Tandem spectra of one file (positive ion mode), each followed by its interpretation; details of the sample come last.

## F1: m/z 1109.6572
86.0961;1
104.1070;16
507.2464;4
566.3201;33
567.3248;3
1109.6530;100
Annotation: Tentative composition C56H100N2NaO14P2+.

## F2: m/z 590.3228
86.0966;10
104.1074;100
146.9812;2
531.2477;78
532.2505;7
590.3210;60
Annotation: Tentatively the lipid LPC 22:6 (C30H50NO7P, [M+Na]+). Confidence 0.68.
Assigned peaks: m/z 86.0966 C5H12N+; m/z 104.1074 C5H14NO+; m/z 531.2477 C27H41NaO7P+ (C3H9N lost); m/z 590.3210 C30H50NNaO7P+ (precursor)

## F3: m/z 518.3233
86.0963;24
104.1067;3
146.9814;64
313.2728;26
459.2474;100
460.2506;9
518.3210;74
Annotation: Tentatively the lipid LPC 16:0 (C24H50NO7P, [M+Na]+). Confidence 0.70.
Assigned peaks: m/z 86.0963 C5H12N+; m/z 146.9814 C2H5NaO4P+; m/z 313.2728 C19H37O3+; m/z 459.2474 C21H41NaO7P+ (C3H9N lost); m/z 518.3210 C24H50NNaO7P+ (precursor)

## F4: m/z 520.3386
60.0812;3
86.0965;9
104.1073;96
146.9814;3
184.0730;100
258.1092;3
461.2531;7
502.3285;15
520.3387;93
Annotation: Tentatively the lipid LPC 18:2 (C26H50NO7P, [M+H]+). Confidence 0.60.
Assigned peaks: m/z 86.0965 C5H12N+; m/z 104.1073 C5H14NO+; m/z 184.0730 C5H15NO4P+; m/z 502.3285 C26H49NO6P+ (H2O lost); m/z 520.3387 C26H51NO7P+ (precursor)

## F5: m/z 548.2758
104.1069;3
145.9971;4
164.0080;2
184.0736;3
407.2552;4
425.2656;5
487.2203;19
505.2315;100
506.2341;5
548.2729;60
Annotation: Likely the lipid LPE 22:6 (C27H44NO7P, [M+Na]+). Confidence 0.76.
Assigned peaks: m/z 487.2203 C25H37NaO6P+ (C2H7NO lost); m/z 505.2315 C25H39NaO7P+ (C2H5N lost); m/z 548.2729 C27H44NNaO7P+ (precursor)

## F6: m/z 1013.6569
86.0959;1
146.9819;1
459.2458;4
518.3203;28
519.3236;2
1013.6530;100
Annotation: Composition C48H100N2NaO14P2+; not identified further. A better scan would help confirm this. Confidence 0.93.
Assigned peaks: m/z 146.9819 C2H5NaO4P+; m/z 1013.6530 C48H100N2NaO14P2+ (precursor)

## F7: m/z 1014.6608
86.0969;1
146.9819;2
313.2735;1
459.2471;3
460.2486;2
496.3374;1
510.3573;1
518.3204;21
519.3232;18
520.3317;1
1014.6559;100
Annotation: Tentative composition C48H100N2NaO14P2+. The selected precursor is its M+1 isotope peak. Confidence 0.84.

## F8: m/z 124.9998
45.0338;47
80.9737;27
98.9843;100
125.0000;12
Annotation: Ion C2H6O4P+, likely [M+H]+ of C2H5O4P; structure open. Confidence 0.74.
Assigned peaks: m/z 45.0338 C2H5O+ (HPO3 lost); m/z 80.9737 H2O3P+ (C2H4O lost); m/z 98.9843 H4O4P+ (C2H2 lost); m/z 125.0000 C2H6O4P+ (precursor)
Ranked candidates: O=P1(O)OCCO1 as [M+H]+ (0.39); 2-Hydroxyethyl phosphate, O=P(O)(O)OCCO as [M+H-H2O]+ (0.08); something else (0.53)

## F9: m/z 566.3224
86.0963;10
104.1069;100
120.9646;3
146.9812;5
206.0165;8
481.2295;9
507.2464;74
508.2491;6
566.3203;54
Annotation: Likely the lipid LPC 20:4 (C28H50NO7P, [M+Na]+). Confidence 0.87.
Assigned peaks: m/z 86.0963 C5H12N+; m/z 104.1069 C5H14NO+; m/z 146.9812 C2H5NaO4P+; m/z 481.2295 C23H39NaO7P+ (C5H11N lost); m/z 507.2464 C25H41NaO7P+ (C3H9N lost); m/z 566.3203 C28H50NNaO7P+ (precursor)

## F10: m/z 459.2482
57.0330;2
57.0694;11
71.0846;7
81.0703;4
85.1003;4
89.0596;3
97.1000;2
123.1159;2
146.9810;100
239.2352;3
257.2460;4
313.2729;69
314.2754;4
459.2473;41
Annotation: Tentative composition C21H41NaO7P+. Confidence 0.59.
Assigned peaks: m/z 57.0694 C4H9+; m/z 71.0846 C5H11+; m/z 81.0703 C6H9+; m/z 146.9810 C2H5NaO4P+; m/z 313.2729 C19H37O3+; m/z 459.2473 C21H41NaO7P+ (precursor)
Ranked candidates for C21H41O7P [M+Na]+: CCCCCCCCCCCCCCCC(=O)OCC(O)COP1(=O)OCCO1 (in silico) (0.12); something else (0.88)

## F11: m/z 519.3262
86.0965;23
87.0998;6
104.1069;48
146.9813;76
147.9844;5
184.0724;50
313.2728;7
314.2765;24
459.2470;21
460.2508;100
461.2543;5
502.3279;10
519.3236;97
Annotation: Mass differences fit C3H9N to 460.2508. Small ions: 104.1069 C5H14NO+, 86.0965 C5H12N+. Formula: undetermined. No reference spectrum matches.

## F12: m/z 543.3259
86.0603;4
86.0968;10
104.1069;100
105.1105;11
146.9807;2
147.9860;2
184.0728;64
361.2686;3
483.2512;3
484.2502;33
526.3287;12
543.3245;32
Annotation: Likely the lipid LPC 18:2 (C26H50NO7P, [M+Na]+). The selected precursor is its M+1 isotope peak. Confidence 0.83.

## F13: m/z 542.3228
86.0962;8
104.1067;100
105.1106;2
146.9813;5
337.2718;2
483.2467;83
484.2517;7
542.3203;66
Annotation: Ion C26H50NNaO7P+, likely [M+Na]+ of C26H50NO7P; structure open. Confidence 0.97.
Assigned peaks: m/z 86.0962 C5H12N+; m/z 104.1067 C5H14NO+; m/z 146.9813 C2H5NaO4P+; m/z 483.2467 C23H41NaO7P+ (C3H9N lost); m/z 542.3203 C26H50NNaO7P+ (precursor)

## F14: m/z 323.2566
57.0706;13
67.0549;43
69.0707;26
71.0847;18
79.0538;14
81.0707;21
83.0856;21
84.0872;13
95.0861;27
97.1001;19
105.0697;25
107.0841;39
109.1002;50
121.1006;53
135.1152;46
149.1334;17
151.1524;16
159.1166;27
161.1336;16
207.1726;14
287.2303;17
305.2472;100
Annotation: Tentative composition C20H35O3+. Confidence 0.80.
Assigned peaks: m/z 57.0706 C4H9+; m/z 67.0549 C5H7+; m/z 69.0707 C5H9+; m/z 71.0847 C5H11+; m/z 79.0538 C6H7+; m/z 81.0707 C6H9+; m/z 83.0856 C6H11+; m/z 95.0861 C7H11+; m/z 97.1001 C7H13+; m/z 105.0697 C8H9+; m/z 109.1002 C8H13+; m/z 121.1006 C9H13+; m/z 159.1166 C12H15+; m/z 305.2472 C20H33O2+ (H2O lost)

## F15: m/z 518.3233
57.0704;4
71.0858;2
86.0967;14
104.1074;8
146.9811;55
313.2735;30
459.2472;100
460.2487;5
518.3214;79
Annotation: Tentatively the lipid LPC 16:0 (C24H50NO7P, [M+Na]+). Confidence 0.70.
Assigned peaks: m/z 86.0967 C5H12N+; m/z 104.1074 C5H14NO+; m/z 146.9811 C2H5NaO4P+; m/z 313.2735 C19H37O3+; m/z 459.2472 C21H41NaO7P+ (C3H9N lost); m/z 518.3214 C24H50NNaO7P+ (precursor)

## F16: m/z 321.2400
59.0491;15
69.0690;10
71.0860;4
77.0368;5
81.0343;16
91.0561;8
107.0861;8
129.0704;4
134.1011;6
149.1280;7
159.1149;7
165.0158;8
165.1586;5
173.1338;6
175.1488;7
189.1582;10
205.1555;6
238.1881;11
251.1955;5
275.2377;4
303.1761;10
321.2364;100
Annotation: Small ions: 71.0860 C5H11+, 69.0690 C5H9+, 59.0491 C3H7O+. Formula: undetermined. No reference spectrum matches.

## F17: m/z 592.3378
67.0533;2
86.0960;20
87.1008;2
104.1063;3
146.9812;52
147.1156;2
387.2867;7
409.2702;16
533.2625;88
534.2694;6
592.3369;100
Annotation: Likely the lipid LPC 22:5 (C30H52NO7P, [M+Na]+). Confidence 0.84.
Assigned peaks: m/z 86.0960 C5H12N+; m/z 146.9812 C2H5NaO4P+; m/z 533.2625 C27H43NaO7P+ (C3H9N lost); m/z 592.3369 C30H52NNaO7P+ (precursor)

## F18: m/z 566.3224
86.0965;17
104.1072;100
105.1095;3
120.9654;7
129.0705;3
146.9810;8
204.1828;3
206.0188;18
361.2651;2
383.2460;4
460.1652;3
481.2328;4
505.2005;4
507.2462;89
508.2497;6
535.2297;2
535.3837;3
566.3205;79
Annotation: Likely the lipid LPC 20:4 (C28H50NO7P, [M+Na]+). Confidence 0.86.
Assigned peaks: m/z 86.0965 C5H12N+; m/z 104.1072 C5H14NO+; m/z 146.9810 C2H5NaO4P+; m/z 206.0188 C4H10NNaO5P+; m/z 507.2462 C25H41NaO7P+ (C3H9N lost); m/z 566.3205 C28H50NNaO7P+ (precursor)

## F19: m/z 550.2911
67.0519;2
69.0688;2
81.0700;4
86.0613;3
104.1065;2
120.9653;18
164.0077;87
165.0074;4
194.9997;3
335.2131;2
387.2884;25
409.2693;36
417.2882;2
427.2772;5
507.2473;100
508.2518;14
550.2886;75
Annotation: Likely the lipid LPE 22:5 (C27H46NO7P, [M+Na]+). Confidence 0.80.
Assigned peaks: m/z 164.0077 C2H8NNaO4P+; m/z 387.2884 C25H39O3+; m/z 409.2693 C25H38NaO3+; m/z 507.2473 C25H41NaO7P+ (C2H5N lost); m/z 550.2886 C27H46NNaO7P+ (precursor)

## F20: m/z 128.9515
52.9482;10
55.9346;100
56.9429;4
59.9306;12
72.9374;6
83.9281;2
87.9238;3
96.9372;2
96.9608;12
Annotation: Likely inorganic or metal-containing ion. Confidence 0.80.

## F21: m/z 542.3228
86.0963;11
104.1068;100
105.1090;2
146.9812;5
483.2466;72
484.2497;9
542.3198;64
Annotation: Ion C26H50NNaO7P+, likely [M+Na]+ of C26H50NO7P; structure open. Class: Glycerophospholipids. Confidence 0.97.
Assigned peaks: m/z 86.0963 C5H12N+; m/z 104.1068 C5H14NO+; m/z 146.9812 C2H5NaO4P+; m/z 483.2466 C23H41NaO7P+ (C3H9N lost); m/z 542.3198 C26H50NNaO7P+ (precursor)

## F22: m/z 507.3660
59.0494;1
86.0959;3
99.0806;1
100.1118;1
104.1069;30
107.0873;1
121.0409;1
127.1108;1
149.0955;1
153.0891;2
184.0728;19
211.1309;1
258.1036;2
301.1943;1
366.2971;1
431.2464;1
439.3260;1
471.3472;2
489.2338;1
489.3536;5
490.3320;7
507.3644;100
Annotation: Mass differences fit H2O to 489.3536. Small ions: 104.1069 C5H14NO+, 86.0959 C5H12N+. Formula: undetermined. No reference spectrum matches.

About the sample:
Source: Homo sapiens
Acquired on: 6545 Q-TOF LC/MS
Study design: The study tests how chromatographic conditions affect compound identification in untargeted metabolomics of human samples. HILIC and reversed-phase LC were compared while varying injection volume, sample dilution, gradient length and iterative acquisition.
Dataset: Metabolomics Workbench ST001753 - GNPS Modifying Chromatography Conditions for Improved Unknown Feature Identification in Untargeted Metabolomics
Keywords: GNPS
Repository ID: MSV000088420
